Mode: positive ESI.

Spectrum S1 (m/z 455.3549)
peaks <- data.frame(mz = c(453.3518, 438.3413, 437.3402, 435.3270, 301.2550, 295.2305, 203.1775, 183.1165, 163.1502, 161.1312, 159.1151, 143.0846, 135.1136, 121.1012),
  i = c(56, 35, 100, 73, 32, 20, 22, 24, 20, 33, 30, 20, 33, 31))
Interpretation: Ion formula probably C30H47O3+. This scan alone may not settle the call. RT = 456 s

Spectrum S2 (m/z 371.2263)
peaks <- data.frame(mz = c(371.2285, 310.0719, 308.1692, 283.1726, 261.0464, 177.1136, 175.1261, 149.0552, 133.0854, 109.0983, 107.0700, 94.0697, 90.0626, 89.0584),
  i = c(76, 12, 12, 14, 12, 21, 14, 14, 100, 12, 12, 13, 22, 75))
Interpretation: Ion formula probably C16H35O9+. RT = 135 s

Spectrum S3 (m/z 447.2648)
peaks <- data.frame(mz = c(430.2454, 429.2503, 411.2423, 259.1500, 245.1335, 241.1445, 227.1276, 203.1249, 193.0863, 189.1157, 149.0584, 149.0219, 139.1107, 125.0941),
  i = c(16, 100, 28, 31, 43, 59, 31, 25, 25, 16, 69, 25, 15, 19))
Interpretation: Neutral losses: 2 H2O to 411.2423. RT = 266 s

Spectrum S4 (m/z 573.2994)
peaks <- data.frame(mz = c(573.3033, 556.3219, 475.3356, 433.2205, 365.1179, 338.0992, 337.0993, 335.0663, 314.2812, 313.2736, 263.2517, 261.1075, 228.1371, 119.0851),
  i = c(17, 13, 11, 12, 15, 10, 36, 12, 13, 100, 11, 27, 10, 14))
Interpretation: A weak lead: LPI 16:0, C25H49O12P, [M+H]+. This scan alone may not settle the call. (p = 0.54). RT = 338 s.
Peak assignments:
- m/z 119.0851 C9H11+
- m/z 261.1075 C8H22O7P+
- m/z 313.2736 C19H37O3+
- m/z 365.1179 C11H26O11P+
- m/z 433.2205 C17H38O10P+ loss of C8H12O2
- m/z 573.3033 C25H50O12P+ precursor

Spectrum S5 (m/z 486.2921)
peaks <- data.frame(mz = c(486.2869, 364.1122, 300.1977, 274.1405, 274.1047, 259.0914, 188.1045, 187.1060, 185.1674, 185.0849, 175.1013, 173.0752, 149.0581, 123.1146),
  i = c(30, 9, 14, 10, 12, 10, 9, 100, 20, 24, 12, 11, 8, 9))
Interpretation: C22H40N5O7+; most likely C22H39N5O7 as [M+H]+. No structure assigned. Likely class: Polypeptides. This scan alone may not settle the call. (p = 0.86). RT = 116 s.
Peak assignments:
- m/z 149.0581 C9H9O2+
- m/z 187.1060 C8H15N2O3+
- m/z 259.0914 C10H15N2O6+
- m/z 274.1047 C12H18O7+•
- m/z 486.2869 C22H40N5O7+ precursor
Possible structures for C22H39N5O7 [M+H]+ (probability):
- CC(C)CC(NC(=O)C(N)C(C)C)C(=O)NC(CO)C(=O)N1CCCC1C(=O)NC(C)C(=O)O (0.28)
- CCC(C)C(NC(=O)C(N)C(C)C)C(=O)NC(CO)C(=O)N1CCCC1C(=O)NC(C)C(=O)O (in silico) (0.04)
- none of these (0.68)

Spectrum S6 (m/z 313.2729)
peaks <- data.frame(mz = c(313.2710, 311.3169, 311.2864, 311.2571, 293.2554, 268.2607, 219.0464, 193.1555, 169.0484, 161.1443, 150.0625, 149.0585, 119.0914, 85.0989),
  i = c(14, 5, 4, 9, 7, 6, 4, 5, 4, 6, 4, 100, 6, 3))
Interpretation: Ion formula probably C19H37O3+. RT = 462 s

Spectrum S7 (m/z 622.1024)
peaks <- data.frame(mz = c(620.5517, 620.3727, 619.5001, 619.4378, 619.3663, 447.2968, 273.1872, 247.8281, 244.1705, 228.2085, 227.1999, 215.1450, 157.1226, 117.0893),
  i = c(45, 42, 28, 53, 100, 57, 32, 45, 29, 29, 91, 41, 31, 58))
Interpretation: Small ions: 157.1226 C9H17O2+. RT = 578 s

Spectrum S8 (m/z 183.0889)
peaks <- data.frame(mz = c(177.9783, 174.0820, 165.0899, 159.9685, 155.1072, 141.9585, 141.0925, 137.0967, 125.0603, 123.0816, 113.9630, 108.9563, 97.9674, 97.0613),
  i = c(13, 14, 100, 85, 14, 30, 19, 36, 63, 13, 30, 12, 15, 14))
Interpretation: Small ions: 137.0967 C9H13O+, 125.0603 C7H9O2+. RT = 97 s

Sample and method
Species: Homo sapiens
Instrument: maXis
Material: feces
Title: Danone fermentation study
Accession: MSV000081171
